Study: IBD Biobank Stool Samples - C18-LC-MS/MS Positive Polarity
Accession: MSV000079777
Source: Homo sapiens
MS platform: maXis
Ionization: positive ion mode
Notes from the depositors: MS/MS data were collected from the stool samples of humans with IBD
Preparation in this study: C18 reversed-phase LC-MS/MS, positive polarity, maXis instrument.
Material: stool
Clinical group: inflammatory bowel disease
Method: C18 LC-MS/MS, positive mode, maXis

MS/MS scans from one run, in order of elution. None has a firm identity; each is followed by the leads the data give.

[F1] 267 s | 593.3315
124.0716 10
180.1010 100 C10H14NO2+
180.1337 10 C6H18N3O3+
181.1040 15
198.1207 7
291.1660 9 C11H23N4O5+
301.2063 7
303.1682 82 C17H23N2O3+
304.1754 13 C14H26NO6+
313.2018 7
331.2114 8
343.1668 18 C24H23O2+
344.1723 22
468.2486 8
-> Ion C33H45N4O6+, likely [M+H]+ of C33H44N4O6; structure open. Likely class: Tetrapyrroles and derivatives. (p = 0.89).
Structure candidates for C33H44N4O6 [M+H]+, most likely first: Urobilinogen, CCC1=C(C)C(Cc2[nH]c(Cc3[nH]c(CC4NC(=O)C(C)=C4CC)c(C)c3CCC(=O)O)c(CCC(=O)O)c2C)NC1=O 47% | CCC1=C(C)C(Cc2[nH]c(Cc3[nH]c(C=C4NC(=O)C(C)C4CC)c(C)c3CCC(=O)O)c(CCC(=O)O)c2C)NC1=O 5% | CCC1=C(C)C(Cc2[nH]c(Cc3[nH]c(CC4NC(=O)C(CC)=C4C)c(C)c3CCC(=O)O)c(CCC(=O)O)c2C)NC1=O 4% | C=CC1=C(O)NC(Cc2[nH]c(Cc3[nH]c(C=C4NC(=O)C(C)C4CC)c(C)c3CCC(=O)O)c(CCC(=O)O)c2C)C1C 3% | not listed 41%

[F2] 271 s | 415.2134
103.0512 7
107.0835 16
119.0847 100 C9H11+
120.0878 10
135.0802 15 C9H11O+
161.1380 9
190.0514 7
211.0327 7
246.9666 8
249.0451 7
295.1854 10
313.2043 16
331.2138 15
356.2155 8
-> Tentative composition C24H31O6+. This scan alone may not settle the call. (p = 0.82)

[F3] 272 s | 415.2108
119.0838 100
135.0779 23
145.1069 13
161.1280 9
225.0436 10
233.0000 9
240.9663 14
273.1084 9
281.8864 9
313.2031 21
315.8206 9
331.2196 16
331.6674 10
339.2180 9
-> Tentative composition C24H31O6+. Much of the strong signal is not assigned to this ion.

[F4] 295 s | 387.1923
101.0593 3
147.1140 8
175.0154 100 C6H8O4P+
176.0186 4
181.0283 4
227.0479 11
228.0494 2
231.0776 17 C10H16O4P+
232.0843 3
275.0666 9 C11H16O6P+
276.0701 3
331.1299 54 C15H24O6P+ (C4H8 lost)
332.1333 5
387.1874 5 C19H32O6P+ precursor
-> Tentative composition C19H32O6P+. (p = 0.66).
Structure candidates for C19H31O6P [M+H]+, most likely first: CC(C)(C)c1ccc(OP2(=O)OCC(CO)(CO)CO2)c(C(C)(C)C)c1 (in silico) 18% | not listed 82%

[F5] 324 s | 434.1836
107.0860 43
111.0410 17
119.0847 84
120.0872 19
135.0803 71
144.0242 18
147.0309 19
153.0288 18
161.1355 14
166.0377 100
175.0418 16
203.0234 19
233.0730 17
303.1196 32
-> Low-mass fragments fit 119.0847 C9H11+, 107.0860 C8H11+.

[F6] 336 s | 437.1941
134.0241 1
142.0289 1
144.0266 2
147.0303 2
158.0895 2
166.0388 5 C10H7NaO+•
203.0255 2
229.0852 2 C14H13O3+
234.0634 1
259.0934 2 C13H16NaO4+
299.2547 2
303.1182 15 C15H20NaO5+
346.1176 2
437.1934 100 C24H30NaO6+ precursor
-> Tentative composition C24H30NaO6+. This scan alone may not settle the call. (p = 0.76).
Structure candidates for C24H30O6 [M+Na]+, most likely first: Eplerenone, COC(=O)C1CC2=CC(=O)CCC2(C)C23OC2CC2(C)C(CCC24CCC(=O)O4)C13 19% | Dimethyldibenzylidene sorbitol, Cc1ccc(C2OC3COC(c4ccc(C)c(C)c4)OC3C(C(O)CO)O2)cc1C 8% | CCc1ccc(C2OC3COC(c4ccc(CC)cc4)OC3C(C(O)CO)O2)cc1 4% | Cc1cc(C)cc(C2OC3COC(c4cc(C)cc(C)c4)OC3C(C(O)CO)O2)c1 3% | not listed 66%

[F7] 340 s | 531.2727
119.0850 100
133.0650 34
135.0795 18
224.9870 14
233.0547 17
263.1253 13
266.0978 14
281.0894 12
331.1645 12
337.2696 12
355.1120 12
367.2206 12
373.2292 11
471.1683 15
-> Low-mass fragments fit 119.0850 C9H11+.

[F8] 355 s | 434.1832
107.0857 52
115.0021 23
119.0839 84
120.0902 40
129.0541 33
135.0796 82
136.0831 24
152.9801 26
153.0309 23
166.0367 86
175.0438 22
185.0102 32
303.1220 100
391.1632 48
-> Low-mass fragments fit 115.0021 C4H3O4+, 107.0857 C8H11+.
